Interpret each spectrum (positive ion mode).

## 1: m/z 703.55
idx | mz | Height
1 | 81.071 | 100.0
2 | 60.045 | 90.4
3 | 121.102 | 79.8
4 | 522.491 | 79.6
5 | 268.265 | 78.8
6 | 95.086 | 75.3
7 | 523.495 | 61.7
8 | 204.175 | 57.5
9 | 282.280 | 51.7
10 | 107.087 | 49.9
By mass alone: 121.102 C9H13+, 107.087 C8H11+, 95.086 C7H11+, 81.071 C6H9+, 60.045 C2H6NO+. Elutes at 8.8 min.

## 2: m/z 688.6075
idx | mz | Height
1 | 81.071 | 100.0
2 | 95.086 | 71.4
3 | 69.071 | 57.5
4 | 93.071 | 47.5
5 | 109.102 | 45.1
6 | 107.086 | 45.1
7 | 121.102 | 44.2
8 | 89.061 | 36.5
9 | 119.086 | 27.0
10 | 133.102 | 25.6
By mass alone: 133.102 C10H13+, 121.102 C9H13+, 119.086 C9H11+, 109.102 C8H13+, 107.086 C8H11+, 95.086 C7H11+, 93.071 C7H9+, 89.061 C4H9O2+, 81.071 C6H9+, 69.071 C5H9+. Commonly read as 89.061 (polyethylene glycol unit), though other structures fit. Elutes at 8.8 min.

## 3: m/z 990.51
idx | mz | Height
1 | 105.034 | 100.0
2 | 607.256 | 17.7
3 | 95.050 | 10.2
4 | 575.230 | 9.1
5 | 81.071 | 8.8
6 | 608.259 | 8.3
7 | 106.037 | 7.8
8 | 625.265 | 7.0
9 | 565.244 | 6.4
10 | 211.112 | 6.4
By mass alone: 95.050 C6H7O+, 81.071 C6H9+. Elutes at 8.9 min.

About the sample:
Organism or sample type: Euphorbiaceae
Acquired on: Q-Exactive Plus
Preparation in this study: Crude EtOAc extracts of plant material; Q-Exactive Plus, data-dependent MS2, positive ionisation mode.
Sample: setting: New Caledonia; material: plant crude extract; method: Q-Exactive Plus, ddMS2, positive mode; extract: ethyl acetate
Study: New Caledonian Euphorbiaceae part1
Tags: euphorbiaceae, new-caledonia
